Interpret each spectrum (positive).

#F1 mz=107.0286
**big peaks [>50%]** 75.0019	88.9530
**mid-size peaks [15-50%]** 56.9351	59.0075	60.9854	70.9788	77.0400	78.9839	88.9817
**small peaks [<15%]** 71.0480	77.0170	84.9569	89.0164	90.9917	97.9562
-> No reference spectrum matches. No formula scored well. Losses from the precursor: CH4O to 75.0019, C2H6O to 60.9854. Eluted at 22.7 min.

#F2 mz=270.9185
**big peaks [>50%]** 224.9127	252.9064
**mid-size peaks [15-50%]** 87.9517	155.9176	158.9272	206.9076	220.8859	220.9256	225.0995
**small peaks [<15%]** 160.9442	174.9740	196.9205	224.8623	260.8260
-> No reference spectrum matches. No formula scored well. Losses from the precursor: H2O to 252.9064, CH2O2 to 224.9127. Eluted at 22.7 min.

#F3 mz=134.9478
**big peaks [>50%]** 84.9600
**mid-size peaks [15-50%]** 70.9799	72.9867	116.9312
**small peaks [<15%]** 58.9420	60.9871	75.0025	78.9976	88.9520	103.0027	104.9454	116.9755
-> Reads as inorganic or metal-containing ion. Eluted at 23.1 min.

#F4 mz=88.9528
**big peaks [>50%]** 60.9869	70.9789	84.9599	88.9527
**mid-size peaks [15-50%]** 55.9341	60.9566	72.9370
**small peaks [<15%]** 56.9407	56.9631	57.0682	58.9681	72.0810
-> Reads as inorganic or metal-containing ion. Eluted at 22.7 min.

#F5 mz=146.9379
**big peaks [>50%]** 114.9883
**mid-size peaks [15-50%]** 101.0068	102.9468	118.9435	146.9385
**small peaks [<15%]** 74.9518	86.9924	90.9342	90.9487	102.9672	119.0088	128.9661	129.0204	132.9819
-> Reads as inorganic or metal-containing ion. Eluted at 23.1 min.

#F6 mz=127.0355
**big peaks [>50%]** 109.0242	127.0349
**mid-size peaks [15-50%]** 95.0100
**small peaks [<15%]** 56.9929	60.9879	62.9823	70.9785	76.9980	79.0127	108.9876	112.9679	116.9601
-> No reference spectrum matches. No formula scored well. Losses from the precursor: H2O to 109.0242, CH4O to 95.0100. Eluted at 22.7 min.

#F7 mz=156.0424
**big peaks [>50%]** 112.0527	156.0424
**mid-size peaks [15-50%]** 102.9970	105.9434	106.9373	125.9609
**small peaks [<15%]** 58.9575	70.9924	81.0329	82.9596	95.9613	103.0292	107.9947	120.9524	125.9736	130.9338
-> Ion formula probably C3H11NO4P+. This scan alone may not settle the call. Eluted at 22.8 min.

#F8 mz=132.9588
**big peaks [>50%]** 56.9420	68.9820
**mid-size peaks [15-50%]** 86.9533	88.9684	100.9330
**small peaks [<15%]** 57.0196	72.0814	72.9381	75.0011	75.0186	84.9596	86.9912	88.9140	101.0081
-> Reads as inorganic or metal-containing ion. Eluted at 23.0 min.

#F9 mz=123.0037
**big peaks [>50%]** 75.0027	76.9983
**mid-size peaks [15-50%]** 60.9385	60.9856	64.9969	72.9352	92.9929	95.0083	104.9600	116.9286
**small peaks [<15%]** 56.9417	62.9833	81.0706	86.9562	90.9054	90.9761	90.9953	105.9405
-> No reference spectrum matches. No formula scored well. Losses from the precursor: CO to 95.0083, CH2O to 92.9929, CH2O2 to 76.9983, C2H4O2 to 62.9833. Eluted at 22.8 min.

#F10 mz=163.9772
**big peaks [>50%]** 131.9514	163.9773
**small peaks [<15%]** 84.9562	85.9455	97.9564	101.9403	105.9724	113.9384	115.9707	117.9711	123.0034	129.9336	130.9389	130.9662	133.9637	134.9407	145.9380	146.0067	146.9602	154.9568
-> Reads as inorganic or metal-containing ion. Eluted at 22.8 min.

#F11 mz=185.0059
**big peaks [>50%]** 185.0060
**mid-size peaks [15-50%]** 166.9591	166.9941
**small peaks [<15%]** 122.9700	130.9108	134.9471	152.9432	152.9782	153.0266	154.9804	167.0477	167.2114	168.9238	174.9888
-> Reads as inorganic or metal-containing ion. This scan alone may not settle the call. Eluted at 22.9 min.

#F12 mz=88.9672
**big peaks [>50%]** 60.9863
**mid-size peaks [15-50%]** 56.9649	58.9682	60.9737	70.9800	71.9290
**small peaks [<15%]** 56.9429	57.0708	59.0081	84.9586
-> Reads as inorganic or metal-containing ion. Eluted at 23.1 min.

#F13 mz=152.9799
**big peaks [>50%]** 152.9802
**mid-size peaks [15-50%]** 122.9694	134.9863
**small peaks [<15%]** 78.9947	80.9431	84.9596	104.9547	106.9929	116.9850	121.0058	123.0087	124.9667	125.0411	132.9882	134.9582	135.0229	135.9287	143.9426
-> Reads as inorganic or metal-containing ion. Eluted at 22.9 min.

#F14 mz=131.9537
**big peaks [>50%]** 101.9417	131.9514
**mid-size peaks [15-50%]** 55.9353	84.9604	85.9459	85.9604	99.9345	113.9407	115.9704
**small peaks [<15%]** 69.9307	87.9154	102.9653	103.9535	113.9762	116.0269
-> Reads as inorganic or metal-containing ion. Eluted at 23.1 min.

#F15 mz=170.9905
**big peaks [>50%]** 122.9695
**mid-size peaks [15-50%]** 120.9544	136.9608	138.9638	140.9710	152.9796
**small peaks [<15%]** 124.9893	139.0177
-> Reads as inorganic or metal-containing ion. Eluted at 22.9 min.

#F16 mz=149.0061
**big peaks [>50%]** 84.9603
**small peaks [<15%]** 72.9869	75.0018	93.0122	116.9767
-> Reads as inorganic or metal-containing ion. Eluted at 22.8 min.

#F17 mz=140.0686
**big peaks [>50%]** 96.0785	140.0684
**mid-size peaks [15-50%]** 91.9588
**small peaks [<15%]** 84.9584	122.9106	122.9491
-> Likely formula C5H11NO2 ([M+Na]+, ion C5H11NNaO2+). Eluted at 22.9 min.
Candidates for C5H11NO2 [M+Na]+, with the chance of each: VALINE, CC(C)C(N)C(=O)O 0.12 | not listed 0.88
Annotated peaks: m/z 96.0785 C4H11NNa+ loss of CO2 | m/z 140.0684 precursor

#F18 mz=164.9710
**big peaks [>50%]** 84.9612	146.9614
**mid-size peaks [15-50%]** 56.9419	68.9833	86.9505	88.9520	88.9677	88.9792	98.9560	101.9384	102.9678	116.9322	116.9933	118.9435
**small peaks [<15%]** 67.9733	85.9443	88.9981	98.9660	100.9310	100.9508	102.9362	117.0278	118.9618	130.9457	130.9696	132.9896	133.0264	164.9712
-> Reads as inorganic or metal-containing ion. Eluted at 22.7 min.

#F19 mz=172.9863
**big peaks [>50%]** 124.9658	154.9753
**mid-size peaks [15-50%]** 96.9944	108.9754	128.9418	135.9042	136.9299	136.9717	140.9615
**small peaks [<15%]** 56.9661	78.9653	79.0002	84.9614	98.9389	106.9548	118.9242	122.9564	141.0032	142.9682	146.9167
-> Reads as inorganic or metal-containing ion. Eluted at 22.7 min.

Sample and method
Acquired on: 6545 Q-TOF LC/MS
Sample metadata: run type: blank
Project: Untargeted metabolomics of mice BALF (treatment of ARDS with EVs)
